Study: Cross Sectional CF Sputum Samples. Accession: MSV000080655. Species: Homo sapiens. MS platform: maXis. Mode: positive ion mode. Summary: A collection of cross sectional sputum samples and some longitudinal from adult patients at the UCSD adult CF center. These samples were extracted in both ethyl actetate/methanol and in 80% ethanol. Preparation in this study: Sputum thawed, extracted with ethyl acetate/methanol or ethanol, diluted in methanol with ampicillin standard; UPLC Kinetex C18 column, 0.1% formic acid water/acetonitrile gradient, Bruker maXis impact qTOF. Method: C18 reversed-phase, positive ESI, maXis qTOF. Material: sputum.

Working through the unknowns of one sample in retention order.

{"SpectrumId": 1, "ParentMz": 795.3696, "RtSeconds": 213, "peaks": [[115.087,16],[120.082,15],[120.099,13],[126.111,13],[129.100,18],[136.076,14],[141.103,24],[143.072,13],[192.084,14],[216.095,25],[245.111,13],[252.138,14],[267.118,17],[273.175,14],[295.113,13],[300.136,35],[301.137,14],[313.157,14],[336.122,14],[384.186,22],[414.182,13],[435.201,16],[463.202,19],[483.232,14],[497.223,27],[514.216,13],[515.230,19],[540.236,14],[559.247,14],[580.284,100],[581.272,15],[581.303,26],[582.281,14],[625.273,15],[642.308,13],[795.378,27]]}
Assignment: Low-mass fragments fit 141.103 C7H13N2O+, 136.076 C8H10NO+, 115.087 C5H11N2O+.

{"SpectrumId": 2, "ParentMz": 788.4385, "RtSeconds": 245, "peaks": [[86.096,21,"C5H12N+"],[87.097,17],[120.080,17,"C8H10N+"],[129.105,46],[132.101,18,"C6H14NO2+"],[136.082,18],[173.092,22,"C7H13N2O3+"],[205.097,21,"C11H13N2O2+"],[229.154,28,"C11H21N2O3+"],[242.129,19,"C14H16N3O+"],[243.134,45],[261.142,21],[269.162,16,"C12H21N4O3+"],[292.163,18],[302.133,66],[303.132,37],[314.170,26],[356.208,32],[372.296,17,"C18H38N5O3+"],[387.230,20],[398.217,18],[415.219,100],[416.216,39],[467.206,17],[487.303,17],[500.306,30],[528.301,54],[529.296,21],[544.248,49],[559.266,21],[617.359,18],[657.342,33,"C29H49N6O11+"],[658.339,24],[692.369,17,"C30H54N5O13+ loss of C5H8N2"],[731.839,18],[788.449,20]]}
Assignment: C35H62N7O13+; most likely C35H61N7O13 as [M+H]+. No structure assigned. This scan alone may not settle the call. Confidence 0.80.

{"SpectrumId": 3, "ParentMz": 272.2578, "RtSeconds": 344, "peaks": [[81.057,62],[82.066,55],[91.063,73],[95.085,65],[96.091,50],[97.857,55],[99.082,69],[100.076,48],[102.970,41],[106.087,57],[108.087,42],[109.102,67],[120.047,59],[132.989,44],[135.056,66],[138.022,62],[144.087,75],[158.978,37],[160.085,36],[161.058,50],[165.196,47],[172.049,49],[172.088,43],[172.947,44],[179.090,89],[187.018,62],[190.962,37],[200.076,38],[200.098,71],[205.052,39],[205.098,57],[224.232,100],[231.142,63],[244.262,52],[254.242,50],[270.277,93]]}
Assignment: Tentative composition C16H34NO2+. Much of the strong signal is not assigned to this ion.

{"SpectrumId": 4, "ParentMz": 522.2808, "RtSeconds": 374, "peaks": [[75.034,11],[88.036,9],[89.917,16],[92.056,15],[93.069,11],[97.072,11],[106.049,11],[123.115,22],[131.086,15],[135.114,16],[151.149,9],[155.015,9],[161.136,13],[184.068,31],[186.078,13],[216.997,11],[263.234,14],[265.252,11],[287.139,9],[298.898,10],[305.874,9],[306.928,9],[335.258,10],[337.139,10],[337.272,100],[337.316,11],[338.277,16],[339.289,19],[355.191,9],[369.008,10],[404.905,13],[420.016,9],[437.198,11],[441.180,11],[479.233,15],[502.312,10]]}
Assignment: Tentative composition C24H45NO9P+. This scan alone may not settle the call.

{"SpectrumId": 5, "ParentMz": 415.2102, "RtSeconds": 394, "peaks": [[50.930,10],[60.913,9],[75.990,7],[91.053,13],[95.115,8],[101.024,10],[104.063,13],[105.072,6],[105.883,4],[107.023,9],[107.086,22,"C8H11+"],[113.055,11],[117.069,13,"C9H9+"],[119.017,7],[119.085,100,"C9H11+"],[120.087,10],[121.088,5],[129.053,11,"C4H10NaO3+"],[133.063,21,"C7H10NaO+"],[135.080,9,"C9H11O+"],[187.056,5],[218.126,10],[223.143,7],[240.921,10],[279.041,11],[294.017,14],[315.188,13],[337.190,10],[340.194,11],[364.171,10],[413.247,7]]}
Assignment: Tentatively CC(=O)OCC(=CC(=O)O)CCC1C(C=O)=CC(O)C2C(C)(C)CCCC12C or a related isomer (C22H32O6, [M+Na]+). This scan alone may not settle the call. Confidence 0.53.
Possible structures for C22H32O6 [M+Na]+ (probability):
  35% CC(=O)OCC(=CC(=O)O)CCC1C(C=O)=CC(O)C2C(C)(C)CCCC12C
  65% something else

{"SpectrumId": 6, "ParentMz": 502.2902, "RtSeconds": 411, "peaks": [[85.101,12,"C6H13+"],[95.086,11,"C7H11+"],[98.984,16],[104.107,21,"C5H14NO+"],[111.115,10],[120.964,13],[136.928,11],[154.936,10],[165.009,12],[176.990,13],[184.107,11],[195.005,19],[196.002,10],[205.197,10],[215.127,12,"C11H19O4+"],[228.976,10],[246.987,10],[247.063,11],[247.241,10],[282.155,11],[308.941,13],[312.003,14],[313.271,76],[314.277,27],[316.192,11],[318.934,10],[339.291,25,"C21H39O3+"],[340.294,21],[441.236,29,"C21H39NaO6P+ loss of C2H7NO"],[445.268,36],[446.087,11],[446.265,13],[459.245,100,"C21H41NaO7P+ loss of C2H5N"],[460.256,27],[475.225,10],[502.290,15,"C23H46NNaO7P+ precursor"]]}
Assignment: Likely the lipid LPE 18:1 (C23H46NO7P, [M+Na]+). Confidence 0.73.

{"SpectrumId": 7, "ParentMz": 875.5864, "RtSeconds": 412, "peaks": [[104.108,6],[129.105,5],[155.011,7,"C3H8O5P+"],[155.119,5,"C8H15N2O+"],[171.088,8,"C4H16N2O3P+"],[173.091,7,"C7H13N2O3+"],[178.149,6],[184.072,10],[196.088,6],[284.291,11],[285.306,5],[291.188,5],[341.174,6],[365.268,6,"C22H37O4+"],[412.178,5],[420.289,19],[437.917,6],[438.298,100],[438.479,8],[438.870,5],[439.203,5],[439.304,18],[440.302,10],[441.740,5],[485.264,7,"C20H42N2O9P+"],[518.336,8,"C23H54NO7P2+"],[544.334,12],[545.338,14,"C25H55O8P2+"],[565.248,6],[603.524,5],[677.320,5],[682.363,5],[693.275,5],[734.169,5],[737.253,5],[746.344,5]]}
Assignment: Tentative composition C42H89N2O12P2+. This ion alone may not settle the call. Confidence 0.52.

{"SpectrumId": 8, "ParentMz": 768.5840, "RtSeconds": 431, "peaks": [[89.058,7],[121.062,9],[124.995,7],[133.089,7],[146.983,11],[159.091,10],[177.106,7],[178.117,9],[184.074,100],[185.074,10],[195.002,7],[195.124,7],[225.158,6],[235.122,6],[242.194,9],[266.202,8],[286.991,10],[291.232,8,"C19H31O2+"],[327.187,8],[359.155,8],[377.168,7],[386.980,7],[435.213,7],[480.348,7],[496.365,7],[528.208,10],[530.348,7],[534.288,14],[623.391,8],[623.460,6],[654.173,7],[656.906,7],[658.379,7],[661.264,8],[709.532,7],[768.585,11,"C44H83NO7P+ precursor"]]}
Assignment: Likely the lipid PC O-36:4 (C44H82NO7P, [M+H]+). This scan alone may not settle the call. Confidence 0.72.

{"SpectrumId": 9, "ParentMz": 504.3033, "RtSeconds": 431, "peaks": [[83.083,14],[104.046,20],[115.077,13],[120.965,23],[125.001,15],[135.081,14,"C9H11O+"],[146.979,10],[164.008,35,"C2H8NNaO4P+"],[165.165,9],[176.991,15,"C3H7NaO5P+"],[184.071,14],[195.004,10],[212.111,11],[266.857,10],[283.271,10],[286.290,9],[313.268,13],[314.275,8],[339.153,11,"C12H29NaO7P+"],[340.286,15,"C20H38NO3+"],[341.305,100,"C21H41O3+"],[342.309,22],[343.318,12],[344.195,9,"C15H32NNaO4P+"],[349.660,12],[371.181,16],[371.985,14],[405.117,10],[417.810,9],[433.241,9],[441.309,14],[447.221,9],[461.215,9],[461.260,39,"C21H43NaO7P+ loss of C2H5N"],[463.265,11],[501.303,12]]}
Assignment: Tentatively the lipid LPE 18:0 (C23H48NO7P, [M+Na]+). This scan alone may not settle the call. Confidence 0.68.

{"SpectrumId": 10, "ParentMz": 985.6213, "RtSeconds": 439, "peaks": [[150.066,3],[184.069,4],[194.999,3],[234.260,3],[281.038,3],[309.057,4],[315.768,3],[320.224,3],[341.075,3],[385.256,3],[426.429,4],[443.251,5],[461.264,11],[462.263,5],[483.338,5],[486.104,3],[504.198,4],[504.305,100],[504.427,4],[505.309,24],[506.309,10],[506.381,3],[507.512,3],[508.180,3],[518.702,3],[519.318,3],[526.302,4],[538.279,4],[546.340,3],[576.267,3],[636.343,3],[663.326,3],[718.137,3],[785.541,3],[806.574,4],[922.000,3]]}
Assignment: Tentatively the lipid LPE 18:0 (C23H48NO7P, [2M+Na]+). This ion alone may not settle the call. Confidence 0.65.

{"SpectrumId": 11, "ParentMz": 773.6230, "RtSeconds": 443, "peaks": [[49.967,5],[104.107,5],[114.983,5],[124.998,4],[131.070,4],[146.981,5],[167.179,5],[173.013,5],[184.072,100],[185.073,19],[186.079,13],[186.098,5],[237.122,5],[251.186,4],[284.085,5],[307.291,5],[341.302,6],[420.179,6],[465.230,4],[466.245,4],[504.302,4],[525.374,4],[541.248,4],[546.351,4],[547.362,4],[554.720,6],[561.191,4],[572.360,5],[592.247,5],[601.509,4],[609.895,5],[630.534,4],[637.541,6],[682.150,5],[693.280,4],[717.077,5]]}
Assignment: Tentatively the lipid PC O-36:2 (C44H86NO7P, [M+H]+). The selected precursor is its M+1 isotope peak. Confidence 0.69.

{"SpectrumId": 12, "ParentMz": 488.3113, "RtSeconds": 450, "peaks": [[55.912,14],[104.975,14,"C2H2O3P+"],[120.967,39,"C2H2O4P+"],[145.998,13,"C2H6NNaO3P+"],[164.010,14],[176.992,77,"C3H7NaO5P+"],[177.995,10],[192.953,10],[195.002,20,"C3H9NaO6P+"],[226.278,11],[277.271,11],[294.314,12,"C20H40N+"],[312.319,13],[319.310,12],[357.360,13],[365.301,28,"C21H42NaO3+"],[366.311,11,"C19H45NO3P+"],[367.323,21],[368.330,15],[373.264,12],[391.274,10],[396.299,13],[397.020,10],[408.899,14],[427.268,25],[429.274,13],[435.404,11],[439.845,13],[445.154,10],[445.266,100,"C21H43NaO6P+ loss of C2H5N"],[446.274,50],[447.285,61],[447.373,11],[448.286,11],[481.355,12],[488.315,20,"C23H48NNaO6P+ precursor"]]}
Assignment: Tentatively the lipid LPE O-18:1 (C23H48NO6P, [M+Na]+). Confidence 0.57.

{"SpectrumId": 13, "ParentMz": 931.6502, "RtSeconds": 451, "peaks": [[101.117,3],[142.030,3],[198.048,2],[210.822,2],[294.314,6,"C20H40N+"],[294.366,2],[297.320,2],[312.328,14],[313.328,3],[339.293,2],[370.454,2],[423.286,2],[435.915,3],[448.320,4],[449.329,3],[450.337,2],[459.165,2],[461.254,2],[465.208,2],[466.328,100],[467.334,38],[467.412,4],[468.335,14],[510.297,2],[511.288,4],[572.365,3],[754.516,2],[835.647,2]]}
Assignment: Tentative composition C46H97N2O12P2+. Confidence 0.80.

{"SpectrumId": 14, "ParentMz": 814.6254, "RtSeconds": 456, "peaks": [[97.099,7],[104.058,7],[129.089,9],[135.000,7],[147.013,7],[147.051,8],[168.062,6],[174.858,8],[176.064,15],[183.854,9],[184.073,100],[185.078,18],[233.020,6,"C8H10O6P+"],[256.087,7],[264.263,9],[287.146,8],[339.289,6,"C21H39O3+"],[341.314,7],[363.284,6],[391.246,7,"C23H35O5+"],[475.134,6],[488.095,7],[510.290,15],[512.302,8],[519.617,8],[532.368,7],[568.253,7],[595.096,6],[625.602,6],[633.514,6],[636.292,6],[656.320,6],[698.472,6],[757.513,10],[812.617,12],[814.626,9,"C46H89NO8P+ precursor"]]}
Assignment: Tentatively the lipid PC 38:2 (C46H88NO8P, [M+H]+). This scan alone may not settle the call. Confidence 0.66.

{"SpectrumId": 15, "ParentMz": 492.3448, "RtSeconds": 457, "peaks": [[47.039,10],[84.083,7],[93.070,7,"C7H9+"],[98.982,8],[120.966,15],[123.118,10,"C9H15+"],[135.118,9],[147.011,8],[155.014,27],[173.023,8],[175.145,8],[176.035,7],[180.174,9,"C12H22N+"],[181.179,8],[220.266,9],[226.251,17],[238.177,7],[320.330,100,"C22H42N+"],[320.372,7],[320.381,18],[321.332,46],[322.333,9],[338.341,51,"C22H44NO+"],[338.401,8],[339.346,20],[347.093,7],[355.322,7,"C22H43O3+"],[419.361,8],[420.312,8],[446.266,10],[451.309,8],[474.331,19,"C25H49NO5P+ loss of H2O"],[474.406,7],[475.321,9,"C25H48O6P+ loss of NH3"],[475.352,8],[492.341,11,"C25H51NO6P+ precursor"]]}
Assignment: Tentative composition C25H51NO6P+. Confidence 0.88.
Possible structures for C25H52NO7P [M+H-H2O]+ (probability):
  10% N-eicosanoyl-glycero-3-phosphoethanolamine, CCCCCCCCCCCCCCCCCCCC(=O)NCCOP(=O)(O)OCC(O)CO
  90% something else

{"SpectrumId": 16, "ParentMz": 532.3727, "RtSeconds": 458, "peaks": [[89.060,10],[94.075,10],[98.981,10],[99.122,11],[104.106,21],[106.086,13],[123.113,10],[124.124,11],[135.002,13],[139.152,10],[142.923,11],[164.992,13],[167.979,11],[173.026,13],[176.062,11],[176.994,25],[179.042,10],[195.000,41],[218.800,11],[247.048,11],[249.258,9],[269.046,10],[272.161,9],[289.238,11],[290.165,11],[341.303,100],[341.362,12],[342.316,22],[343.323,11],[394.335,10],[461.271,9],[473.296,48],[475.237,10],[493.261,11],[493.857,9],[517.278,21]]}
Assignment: The ion is C26H56NNaO6P+. This scan alone may not settle the call.
